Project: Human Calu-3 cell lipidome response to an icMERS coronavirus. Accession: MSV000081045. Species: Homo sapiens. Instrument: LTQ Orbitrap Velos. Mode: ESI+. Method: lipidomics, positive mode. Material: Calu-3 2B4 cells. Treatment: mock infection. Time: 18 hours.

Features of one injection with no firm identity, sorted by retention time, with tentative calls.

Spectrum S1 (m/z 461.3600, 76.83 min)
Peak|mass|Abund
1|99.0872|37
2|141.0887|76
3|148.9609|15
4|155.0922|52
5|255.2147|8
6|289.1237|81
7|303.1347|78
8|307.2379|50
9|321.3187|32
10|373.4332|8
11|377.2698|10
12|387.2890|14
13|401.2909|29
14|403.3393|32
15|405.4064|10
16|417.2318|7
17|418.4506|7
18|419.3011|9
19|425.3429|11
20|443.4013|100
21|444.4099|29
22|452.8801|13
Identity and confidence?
Tentative composition C29H49O4+. This scan alone may not settle the call. Much of the strong signal is not assigned to this ion.

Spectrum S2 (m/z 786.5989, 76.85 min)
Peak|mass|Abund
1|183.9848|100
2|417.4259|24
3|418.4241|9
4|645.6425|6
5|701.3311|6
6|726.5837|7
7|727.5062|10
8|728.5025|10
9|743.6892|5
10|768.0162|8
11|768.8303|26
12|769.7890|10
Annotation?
Tentative composition C44H85NO8P+. This scan alone may not settle the call.

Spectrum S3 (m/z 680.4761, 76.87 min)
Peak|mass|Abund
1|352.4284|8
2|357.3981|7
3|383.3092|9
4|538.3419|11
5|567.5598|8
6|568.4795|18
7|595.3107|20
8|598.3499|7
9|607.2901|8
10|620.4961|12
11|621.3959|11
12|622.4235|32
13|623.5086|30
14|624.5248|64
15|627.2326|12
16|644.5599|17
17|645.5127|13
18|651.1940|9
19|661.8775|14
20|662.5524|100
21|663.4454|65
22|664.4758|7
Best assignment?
Tentative composition C42H67NO4P+. This ion alone may not settle the call.

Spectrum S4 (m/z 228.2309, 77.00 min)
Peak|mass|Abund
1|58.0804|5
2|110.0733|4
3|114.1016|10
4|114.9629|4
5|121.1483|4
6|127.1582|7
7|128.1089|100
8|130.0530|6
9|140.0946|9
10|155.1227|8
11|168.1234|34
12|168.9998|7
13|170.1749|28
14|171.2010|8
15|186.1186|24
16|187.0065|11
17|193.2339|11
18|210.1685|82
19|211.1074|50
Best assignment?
Tentative composition C14H30NO+. This scan alone may not settle the call. Much of the strong signal is not assigned to this ion.

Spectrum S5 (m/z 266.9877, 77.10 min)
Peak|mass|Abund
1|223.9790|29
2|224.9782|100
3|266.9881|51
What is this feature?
Likely inorganic or metal-containing ion. (p = 0.80)

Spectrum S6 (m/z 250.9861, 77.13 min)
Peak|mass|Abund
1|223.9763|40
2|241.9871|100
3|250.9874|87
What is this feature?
Likely inorganic or metal-containing ion. (p = 0.80)

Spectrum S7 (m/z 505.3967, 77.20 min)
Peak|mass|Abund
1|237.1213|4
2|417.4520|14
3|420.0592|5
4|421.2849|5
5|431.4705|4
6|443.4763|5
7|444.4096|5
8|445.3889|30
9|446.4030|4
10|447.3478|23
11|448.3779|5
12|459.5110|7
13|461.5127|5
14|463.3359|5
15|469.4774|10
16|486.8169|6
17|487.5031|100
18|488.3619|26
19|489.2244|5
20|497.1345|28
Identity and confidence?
Tentative composition C30H53N2O4+. This scan alone may not settle the call.

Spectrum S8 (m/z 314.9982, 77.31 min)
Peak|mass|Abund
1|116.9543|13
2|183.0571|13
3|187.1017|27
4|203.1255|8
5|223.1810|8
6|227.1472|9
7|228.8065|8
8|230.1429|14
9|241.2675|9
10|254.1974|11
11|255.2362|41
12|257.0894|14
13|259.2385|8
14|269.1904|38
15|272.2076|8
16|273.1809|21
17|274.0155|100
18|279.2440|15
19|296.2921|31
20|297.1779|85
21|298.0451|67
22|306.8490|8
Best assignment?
Likely inorganic or metal-containing ion. This scan alone may not settle the call. (p = 0.78)

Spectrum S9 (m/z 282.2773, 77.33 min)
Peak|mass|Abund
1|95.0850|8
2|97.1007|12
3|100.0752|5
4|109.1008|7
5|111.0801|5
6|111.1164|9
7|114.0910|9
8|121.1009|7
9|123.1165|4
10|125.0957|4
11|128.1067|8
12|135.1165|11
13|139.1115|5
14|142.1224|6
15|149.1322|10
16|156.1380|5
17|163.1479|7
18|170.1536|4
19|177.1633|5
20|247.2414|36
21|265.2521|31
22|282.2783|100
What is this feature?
Tentatively the lipid FA 18:1 amide (C18H35NO, [M+H]+). (p = 0.61).
Annotated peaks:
- m/z 95.0850 C7H11+
- m/z 97.1007 C7H13+
- m/z 100.0752 C5H10NO+
- m/z 109.1008 C8H13+
- m/z 111.0801 C7H11O+
- m/z 111.1164 C8H15+
- m/z 114.0910 C6H12NO+
- m/z 121.1009 C9H13+
- m/z 123.1165 C9H15+
- m/z 125.0957 C8H13O+
- m/z 128.1067 C7H14NO+
- m/z 135.1165 C10H15+
- m/z 139.1115 C9H15O+
- m/z 142.1224 C8H16NO+
- m/z 149.1322 C11H17+
- m/z 156.1380 C9H18NO+
- m/z 170.1536 C10H20NO+
- m/z 247.2414 C18H31+ (H2O + NH3 lost)
- m/z 265.2521 C18H33O+ (NH3 lost)
- m/z 282.2783 C18H36NO+ (precursor)

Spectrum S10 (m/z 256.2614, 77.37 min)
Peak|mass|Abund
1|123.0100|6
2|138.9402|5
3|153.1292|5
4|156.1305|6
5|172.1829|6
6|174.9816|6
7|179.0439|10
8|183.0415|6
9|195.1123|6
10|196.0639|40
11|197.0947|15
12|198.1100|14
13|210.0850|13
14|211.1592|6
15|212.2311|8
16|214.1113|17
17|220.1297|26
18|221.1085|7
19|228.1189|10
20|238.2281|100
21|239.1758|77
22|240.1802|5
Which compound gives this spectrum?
Tentative composition C16H34NO+. Much of the strong signal is not assigned to this ion.

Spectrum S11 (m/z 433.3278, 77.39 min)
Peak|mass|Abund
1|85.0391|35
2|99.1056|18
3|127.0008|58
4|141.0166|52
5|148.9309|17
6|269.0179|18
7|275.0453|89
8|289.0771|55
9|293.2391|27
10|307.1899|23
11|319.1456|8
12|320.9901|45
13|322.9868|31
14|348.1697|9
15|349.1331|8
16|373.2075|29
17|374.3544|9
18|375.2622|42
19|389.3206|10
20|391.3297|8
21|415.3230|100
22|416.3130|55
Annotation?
Tentative composition C27H45O4+. Much of the strong signal is not assigned to this ion.

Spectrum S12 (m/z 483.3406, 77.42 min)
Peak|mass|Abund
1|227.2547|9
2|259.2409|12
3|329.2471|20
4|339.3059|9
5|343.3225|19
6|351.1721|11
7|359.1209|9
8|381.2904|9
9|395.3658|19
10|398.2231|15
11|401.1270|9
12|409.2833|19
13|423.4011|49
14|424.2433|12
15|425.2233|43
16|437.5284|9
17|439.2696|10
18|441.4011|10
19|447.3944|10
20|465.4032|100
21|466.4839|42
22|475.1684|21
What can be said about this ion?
Tentative composition C29H48NaO4+. This ion alone may not settle the call.

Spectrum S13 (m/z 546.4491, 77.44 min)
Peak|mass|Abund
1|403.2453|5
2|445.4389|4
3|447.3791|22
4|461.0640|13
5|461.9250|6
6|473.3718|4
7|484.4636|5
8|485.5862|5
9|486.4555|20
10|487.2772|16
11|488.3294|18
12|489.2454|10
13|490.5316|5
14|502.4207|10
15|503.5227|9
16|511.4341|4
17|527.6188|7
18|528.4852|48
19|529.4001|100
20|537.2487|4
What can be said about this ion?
Tentative composition C34H60NO4+. This scan alone may not settle the call.

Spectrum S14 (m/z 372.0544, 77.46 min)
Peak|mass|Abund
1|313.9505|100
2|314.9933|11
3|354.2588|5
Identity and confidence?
Likely inorganic or metal-containing ion. This scan alone may not settle the call. (p = 0.76)

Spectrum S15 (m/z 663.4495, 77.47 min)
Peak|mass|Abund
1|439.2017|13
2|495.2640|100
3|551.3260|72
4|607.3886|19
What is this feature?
[M+H]+ of C42H63O4P; best candidate, uncertain: Tris(2,4-di-tert-butylphenyl)phosphate, CC(C)(C)c1ccc(OP(=O)(Oc2ccc(C(C)(C)C)cc2C(C)(C)C)Oc2ccc(C(C)(C)C)cc2C(C)(C)C)c(C(C)(C)C)c1. Class: Organic phosphoric acids and derivatives. (p = 0.54).
Ranked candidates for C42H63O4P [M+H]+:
- Tris(2,4-di-tert-butylphenyl)phosphate, CC(C)(C)c1ccc(OP(=O)(Oc2ccc(C(C)(C)C)cc2C(C)(C)C)Oc2ccc(C(C)(C)C)cc2C(C)(C)C)c(C(C)(C)C)c1 (54%)
- tris(3,5-ditert-butylphenyl) phosphate, CC(C)(C)c1cc(OP(=O)(Oc2cc(C(C)(C)C)cc(C(C)(C)C)c2)Oc2cc(C(C)(C)C)cc(C(C)(C)C)c2)cc(C(C)(C)C)c1 (4%)
- not listed (42%)
Annotated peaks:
- m/z 439.2017 C26H32O4P+
- m/z 495.2640 C30H40O4P+
- m/z 551.3260 C34H48O4P+
- m/z 607.3886 C38H56O4P+ (C4H8 lost)

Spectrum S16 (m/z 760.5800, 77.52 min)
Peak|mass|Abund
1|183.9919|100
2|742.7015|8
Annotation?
Tentative composition C42H83NO8P+. This scan alone may not settle the call. (p = 0.75).
Annotated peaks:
- m/z 183.9919 C7H5O4P+•

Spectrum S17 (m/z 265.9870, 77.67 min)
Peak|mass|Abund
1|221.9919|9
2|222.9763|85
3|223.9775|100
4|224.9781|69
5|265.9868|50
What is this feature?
Likely inorganic or metal-containing ion. (p = 0.80)

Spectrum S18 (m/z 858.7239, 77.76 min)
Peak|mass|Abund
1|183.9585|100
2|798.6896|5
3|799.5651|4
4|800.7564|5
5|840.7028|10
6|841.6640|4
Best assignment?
Tentative composition C50H101NO7P+. This ion alone may not settle the call. Much of the strong signal is not assigned to this ion.

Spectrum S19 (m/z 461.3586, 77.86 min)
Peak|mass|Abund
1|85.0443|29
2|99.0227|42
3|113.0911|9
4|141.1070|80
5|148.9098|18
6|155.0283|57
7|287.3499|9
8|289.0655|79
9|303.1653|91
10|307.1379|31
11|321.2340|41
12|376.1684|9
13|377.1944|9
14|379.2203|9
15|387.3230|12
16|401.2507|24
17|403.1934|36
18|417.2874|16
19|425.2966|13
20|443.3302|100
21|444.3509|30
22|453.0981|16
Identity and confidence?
Tentative composition C29H49O4+. This scan alone may not settle the call. Much of the strong signal is not assigned to this ion.

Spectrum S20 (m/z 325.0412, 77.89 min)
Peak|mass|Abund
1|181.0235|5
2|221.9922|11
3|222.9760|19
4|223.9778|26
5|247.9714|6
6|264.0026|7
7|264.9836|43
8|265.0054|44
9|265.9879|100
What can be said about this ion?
Reads as calcium adduct ion (CaC16H15NO2S+). (p = 0.63)

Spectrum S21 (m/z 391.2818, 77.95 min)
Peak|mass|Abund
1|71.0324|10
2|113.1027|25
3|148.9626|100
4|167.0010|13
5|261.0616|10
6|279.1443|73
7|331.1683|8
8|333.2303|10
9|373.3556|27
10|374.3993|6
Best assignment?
Tentative composition C24H39O4+. This scan alone may not settle the call. Much of the strong signal is not assigned to this ion.

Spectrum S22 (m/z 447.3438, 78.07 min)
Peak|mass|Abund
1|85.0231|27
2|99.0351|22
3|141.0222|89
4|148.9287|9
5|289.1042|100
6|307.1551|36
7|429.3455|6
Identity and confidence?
Tentative composition C28H47O4+. This scan alone may not settle the call. Much of the strong signal is not assigned to this ion.
